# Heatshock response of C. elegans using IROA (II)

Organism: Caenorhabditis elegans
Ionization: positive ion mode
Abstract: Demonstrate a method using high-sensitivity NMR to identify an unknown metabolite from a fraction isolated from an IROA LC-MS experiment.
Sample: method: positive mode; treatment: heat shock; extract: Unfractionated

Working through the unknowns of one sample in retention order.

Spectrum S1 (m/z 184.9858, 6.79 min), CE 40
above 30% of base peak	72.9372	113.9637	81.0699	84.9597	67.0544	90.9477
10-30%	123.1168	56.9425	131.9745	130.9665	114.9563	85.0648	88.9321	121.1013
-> Reads as inorganic or metal-containing ion. Estimated probability 0.80. The spectrum may be mixed.

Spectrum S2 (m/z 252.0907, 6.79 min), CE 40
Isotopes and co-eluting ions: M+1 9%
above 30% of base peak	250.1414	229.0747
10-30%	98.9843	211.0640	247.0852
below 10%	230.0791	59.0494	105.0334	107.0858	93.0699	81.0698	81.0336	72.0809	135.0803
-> Small ions: 107.0858 C8H11+, 93.0699 C7H9+, 81.0698 C6H9+, 59.0494 C3H7O+. No formula scored well. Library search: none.

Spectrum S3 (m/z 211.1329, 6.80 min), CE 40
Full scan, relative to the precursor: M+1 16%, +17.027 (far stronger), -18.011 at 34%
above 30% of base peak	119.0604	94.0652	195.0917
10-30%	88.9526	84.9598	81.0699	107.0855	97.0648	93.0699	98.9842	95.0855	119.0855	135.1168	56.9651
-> Ion C12H19O3+, likely [M+H]+ of C12H18O3; structure open. Much of the strong signal is not assigned to this ion.

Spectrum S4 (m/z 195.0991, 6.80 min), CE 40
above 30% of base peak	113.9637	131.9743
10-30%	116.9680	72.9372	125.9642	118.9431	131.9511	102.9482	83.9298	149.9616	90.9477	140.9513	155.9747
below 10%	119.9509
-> Best ion formula, uncertain: C9H16NaO3+. Another ion of the same compound would help confirm this. Much of the strong signal is not assigned to this ion. The spectrum may be mixed.

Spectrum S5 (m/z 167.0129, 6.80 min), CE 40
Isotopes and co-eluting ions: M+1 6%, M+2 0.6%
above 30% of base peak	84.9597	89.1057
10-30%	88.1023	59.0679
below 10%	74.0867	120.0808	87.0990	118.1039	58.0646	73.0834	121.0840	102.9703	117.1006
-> Probably not a sample metabolite as such: calcium adduct ion, CaC5H7N2O2+. A better scan would help confirm this. Estimated probability 0.84.

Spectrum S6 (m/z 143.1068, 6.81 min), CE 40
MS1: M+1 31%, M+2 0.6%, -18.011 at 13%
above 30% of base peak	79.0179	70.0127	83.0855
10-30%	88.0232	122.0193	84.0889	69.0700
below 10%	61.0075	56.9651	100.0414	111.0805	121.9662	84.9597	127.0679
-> Neutral losses: C2H4O2 to 83.0855. Small ions: 83.0855 C6H11+, 69.0700 C5H9+. No formula scored well. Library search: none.

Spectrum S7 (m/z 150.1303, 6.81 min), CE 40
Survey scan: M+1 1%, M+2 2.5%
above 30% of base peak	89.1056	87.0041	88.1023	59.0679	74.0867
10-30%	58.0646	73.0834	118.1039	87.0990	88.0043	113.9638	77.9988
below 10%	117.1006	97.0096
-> Neutral losses: CH4O to 118.1039, C3H9NO2 to 59.0679. No formula scored well. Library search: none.

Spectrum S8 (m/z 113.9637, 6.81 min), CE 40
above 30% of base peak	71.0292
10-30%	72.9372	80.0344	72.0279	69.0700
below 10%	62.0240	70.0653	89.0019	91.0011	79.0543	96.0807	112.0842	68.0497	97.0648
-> No formula scored well. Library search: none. The spectrum may be mixed.

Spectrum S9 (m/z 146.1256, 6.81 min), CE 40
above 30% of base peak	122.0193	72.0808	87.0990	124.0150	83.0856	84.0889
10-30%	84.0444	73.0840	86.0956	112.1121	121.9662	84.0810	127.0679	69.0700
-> No formula scored well. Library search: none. The spectrum may be mixed.

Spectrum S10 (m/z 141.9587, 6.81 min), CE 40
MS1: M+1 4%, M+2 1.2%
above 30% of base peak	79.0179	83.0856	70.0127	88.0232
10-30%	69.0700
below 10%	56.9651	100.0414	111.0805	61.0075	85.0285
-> No formula scored well. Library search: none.

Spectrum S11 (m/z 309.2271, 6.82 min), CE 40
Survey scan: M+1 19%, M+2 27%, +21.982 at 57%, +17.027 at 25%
above 30% of base peak	83.0855 [C6H11+]	143.1067 [C8H15O2+]	59.0494 [C3H7O+]	111.0805 [C7H11O+]	144.1100	128.1076	84.0889
10-30%	112.0838	113.0597 [C6H9O2+]	69.0700 [C5H9+]
below 10%	127.1043	146.1257	145.1133	85.0648 [C5H9O+]
-> Best ion formula, uncertain: C15H33O6+. Estimated probability 0.60.
Candidates for C15H32O6 [M+H]+, with the chance of each: PPG (5), CC(O)COC(C)COC(C)COC(C)COC(C)CO (14%); something else (86%)

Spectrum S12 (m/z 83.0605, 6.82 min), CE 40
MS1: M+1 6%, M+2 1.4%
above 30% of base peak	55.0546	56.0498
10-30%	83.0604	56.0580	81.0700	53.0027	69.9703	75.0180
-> The ion is C4H7N2+. A better scan would help confirm this.

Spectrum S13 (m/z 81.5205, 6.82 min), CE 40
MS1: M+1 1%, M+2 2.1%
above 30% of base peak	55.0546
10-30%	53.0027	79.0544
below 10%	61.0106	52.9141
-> No formula scored well. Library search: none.

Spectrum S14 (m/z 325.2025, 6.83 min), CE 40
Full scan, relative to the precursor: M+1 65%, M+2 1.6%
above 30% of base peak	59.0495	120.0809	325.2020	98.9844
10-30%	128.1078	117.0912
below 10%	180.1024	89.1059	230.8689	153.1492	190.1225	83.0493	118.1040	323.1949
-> Small ions: 120.0809 C8H10N+, 117.0912 C6H13O2+, 83.0493 C5H7O+, 59.0495 C3H7O+. Possible markers: 120.0809 (phenylalanine immonium). No formula scored well. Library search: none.

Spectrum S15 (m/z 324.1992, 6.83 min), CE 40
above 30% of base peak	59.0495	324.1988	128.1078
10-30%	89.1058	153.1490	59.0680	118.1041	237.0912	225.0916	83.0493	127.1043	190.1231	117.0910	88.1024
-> Small ions: 117.0910 C6H13O2+, 83.0493 C5H7O+, 59.0495 C3H7O+. No formula scored well. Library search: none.

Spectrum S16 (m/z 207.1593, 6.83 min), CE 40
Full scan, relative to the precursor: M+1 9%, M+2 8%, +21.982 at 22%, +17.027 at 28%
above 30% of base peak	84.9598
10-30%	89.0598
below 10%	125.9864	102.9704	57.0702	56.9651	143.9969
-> Best ion formula, uncertain: C10H23O4+. This spectrum alone may not be enough to confirm it. Much of the strong signal is not assigned to this ion.

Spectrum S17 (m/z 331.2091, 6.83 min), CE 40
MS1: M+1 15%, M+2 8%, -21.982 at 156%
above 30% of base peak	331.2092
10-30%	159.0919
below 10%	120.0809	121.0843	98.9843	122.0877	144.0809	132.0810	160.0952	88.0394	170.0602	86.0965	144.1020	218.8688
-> Small ions: 144.1020 C7H14NO2+, 132.0810 C9H10N+, 120.0809 C8H10N+, 88.0394 C3H6NO2+, 86.0965 C5H12N+. Possible markers: 120.0809 (phenylalanine immonium), 86.0965 (leucine or isoleucine immonium). No formula scored well. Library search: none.

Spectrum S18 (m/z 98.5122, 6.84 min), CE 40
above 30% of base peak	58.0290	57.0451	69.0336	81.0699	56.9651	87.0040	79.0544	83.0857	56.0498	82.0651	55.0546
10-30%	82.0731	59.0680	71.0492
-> No formula scored well. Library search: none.

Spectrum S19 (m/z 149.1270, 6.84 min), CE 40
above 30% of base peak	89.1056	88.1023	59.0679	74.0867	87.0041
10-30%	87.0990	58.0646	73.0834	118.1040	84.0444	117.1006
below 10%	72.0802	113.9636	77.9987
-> Neutral losses: CH4O to 117.1006, C2H4O2 to 89.1056, C3H9NO2 to 58.0646. No formula scored well. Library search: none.

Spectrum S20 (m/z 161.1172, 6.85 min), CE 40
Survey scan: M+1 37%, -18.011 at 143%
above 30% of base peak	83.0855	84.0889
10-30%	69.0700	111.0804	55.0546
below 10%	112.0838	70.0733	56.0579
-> Small ions: 83.0855 C6H11+, 69.0700 C5H9+, 55.0546 C4H7+. No formula scored well. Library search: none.

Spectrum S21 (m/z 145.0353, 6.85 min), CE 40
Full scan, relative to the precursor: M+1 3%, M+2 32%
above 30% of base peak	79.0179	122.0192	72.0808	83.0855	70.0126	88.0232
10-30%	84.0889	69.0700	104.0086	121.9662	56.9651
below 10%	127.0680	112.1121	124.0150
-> Small ions: 79.0179 C5H3O+. No formula scored well. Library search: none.

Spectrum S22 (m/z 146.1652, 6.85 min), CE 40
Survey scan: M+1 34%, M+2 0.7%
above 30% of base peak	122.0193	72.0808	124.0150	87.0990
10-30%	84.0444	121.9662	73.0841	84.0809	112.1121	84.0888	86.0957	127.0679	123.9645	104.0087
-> Small ions: 72.0808 C4H10N+. No formula scored well. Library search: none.

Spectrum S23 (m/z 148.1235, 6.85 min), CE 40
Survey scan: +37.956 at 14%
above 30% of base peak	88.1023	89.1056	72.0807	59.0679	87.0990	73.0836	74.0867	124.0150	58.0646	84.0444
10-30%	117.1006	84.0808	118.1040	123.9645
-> Neutral losses: C2H4O2 to 88.1023. No formula scored well. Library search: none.

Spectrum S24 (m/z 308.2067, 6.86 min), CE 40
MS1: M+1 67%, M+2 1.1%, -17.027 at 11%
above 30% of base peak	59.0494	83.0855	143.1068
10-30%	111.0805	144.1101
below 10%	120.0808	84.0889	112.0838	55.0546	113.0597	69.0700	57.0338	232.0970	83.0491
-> Small ions: 143.1068 C8H15O2+, 83.0855 C6H11+, 59.0494 C3H7O+, 55.0546 C4H7+. No formula scored well. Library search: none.

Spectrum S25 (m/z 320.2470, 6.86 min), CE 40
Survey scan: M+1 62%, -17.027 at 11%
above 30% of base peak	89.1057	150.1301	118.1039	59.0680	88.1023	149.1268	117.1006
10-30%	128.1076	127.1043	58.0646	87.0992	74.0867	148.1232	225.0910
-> No formula scored well. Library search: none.

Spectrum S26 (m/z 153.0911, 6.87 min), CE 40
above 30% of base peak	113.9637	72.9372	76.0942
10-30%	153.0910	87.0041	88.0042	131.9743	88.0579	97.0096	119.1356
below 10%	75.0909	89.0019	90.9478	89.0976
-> Best ion formula, uncertain: C9H13O2+. This spectrum alone may not be enough to confirm it. Much of the strong signal is not assigned to this ion. The spectrum may be mixed.

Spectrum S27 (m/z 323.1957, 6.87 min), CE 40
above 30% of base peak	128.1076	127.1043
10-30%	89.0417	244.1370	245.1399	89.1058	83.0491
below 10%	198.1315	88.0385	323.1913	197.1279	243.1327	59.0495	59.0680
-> Small ions: 83.0491 C5H7O+, 59.0495 C3H7O+. No formula scored well. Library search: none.

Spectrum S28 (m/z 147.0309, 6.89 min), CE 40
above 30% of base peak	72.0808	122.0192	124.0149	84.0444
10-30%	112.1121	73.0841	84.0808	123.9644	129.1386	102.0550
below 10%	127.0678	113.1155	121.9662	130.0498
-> Small ions: 84.0444 C4H6NO+. Possible markers: 84.0444 (glutamate or glutamine fragment). No formula scored well. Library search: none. The spectrum may be mixed.

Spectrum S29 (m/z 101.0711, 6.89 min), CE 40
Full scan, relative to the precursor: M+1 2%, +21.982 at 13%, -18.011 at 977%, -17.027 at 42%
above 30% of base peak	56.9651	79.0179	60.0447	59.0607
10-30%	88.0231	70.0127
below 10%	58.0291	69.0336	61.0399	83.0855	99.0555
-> Best ion formula, uncertain: C4H9N2O+. This spectrum alone may not be enough to confirm it.
